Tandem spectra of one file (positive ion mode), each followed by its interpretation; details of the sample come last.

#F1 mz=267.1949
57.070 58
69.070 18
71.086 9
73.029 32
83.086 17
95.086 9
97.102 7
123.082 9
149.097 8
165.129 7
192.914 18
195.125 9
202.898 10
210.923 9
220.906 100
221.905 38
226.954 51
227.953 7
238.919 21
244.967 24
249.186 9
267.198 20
Ion formula C16H27O3+; adduct and structure open. Much of the strong signal is not assigned to this ion. Elutes at 4.6 min.

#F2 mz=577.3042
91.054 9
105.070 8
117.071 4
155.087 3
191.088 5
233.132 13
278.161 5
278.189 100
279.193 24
No confident formula. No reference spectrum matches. Elutes at 4.2 min.

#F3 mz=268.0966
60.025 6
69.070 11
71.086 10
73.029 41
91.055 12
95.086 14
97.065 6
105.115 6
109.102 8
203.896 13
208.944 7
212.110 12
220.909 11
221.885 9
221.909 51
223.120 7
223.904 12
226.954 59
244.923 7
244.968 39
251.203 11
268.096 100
Ion formula probably C16H14NO3+. This scan alone may not settle the call. Much of the strong signal is not assigned to this ion. Elutes at 4.3 min.

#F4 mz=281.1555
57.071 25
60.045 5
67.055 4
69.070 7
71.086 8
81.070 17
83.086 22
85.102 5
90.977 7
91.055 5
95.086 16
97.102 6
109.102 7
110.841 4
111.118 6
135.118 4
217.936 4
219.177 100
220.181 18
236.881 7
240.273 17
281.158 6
No confident formula. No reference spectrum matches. Elutes at 5.0 min.

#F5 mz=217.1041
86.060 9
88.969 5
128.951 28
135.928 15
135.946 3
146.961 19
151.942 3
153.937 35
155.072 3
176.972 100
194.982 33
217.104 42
Reads as inorganic or metal-containing ion. Elutes at 5.1 min.

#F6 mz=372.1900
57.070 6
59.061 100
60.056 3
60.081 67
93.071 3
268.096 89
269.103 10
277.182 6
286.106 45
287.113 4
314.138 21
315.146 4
Ranked ion formulas (unconfirmed): C20H26N3O4+, score 0.35. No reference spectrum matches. Elutes at 4.7 min.

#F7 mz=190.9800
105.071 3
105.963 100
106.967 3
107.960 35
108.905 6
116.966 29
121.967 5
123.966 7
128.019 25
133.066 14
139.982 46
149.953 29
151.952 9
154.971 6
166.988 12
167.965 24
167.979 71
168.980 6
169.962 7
Reads as inorganic or metal-containing ion. Elutes at 3.8 min.

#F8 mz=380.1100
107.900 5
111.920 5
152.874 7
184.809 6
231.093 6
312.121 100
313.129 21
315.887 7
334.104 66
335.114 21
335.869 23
C19H19NNaO6+; most likely C19H19NO6 as [M+Na]+. No structure assigned. This ion alone may not settle the call. Elutes at 3.6 min.
Peak formulas, by exact mass: 335.114 C18H18NNaO4+•; 334.104 C18H17NNaO4+ (loss of CH2O2)

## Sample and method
Mass spectrometer: Q Exactive
Preparation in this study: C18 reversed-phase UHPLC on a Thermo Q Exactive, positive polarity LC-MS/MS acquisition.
Method: C18 RP-UHPLC, positive mode, Q Exactive
Run type: standard
Title: ONR HumanStudy
MassIVE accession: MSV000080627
